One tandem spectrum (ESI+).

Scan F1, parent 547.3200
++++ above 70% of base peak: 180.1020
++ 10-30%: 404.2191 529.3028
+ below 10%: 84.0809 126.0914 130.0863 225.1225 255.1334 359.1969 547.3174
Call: Fragments with one fitting formula: 84.0809 C5H10N+. Tentative formulas, best first: C30H47N2O5S+ (92% of fragment height). RT 2.7 min.

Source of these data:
Sample origin: Homo sapiens
MS platform: Q Exactive
Run details: clinical group: healthy; method: C18 positive ESI, Q Exactive; material: feces; extract: ethanol-water (9:1)
Title: Amerindians UrbanizationGradient
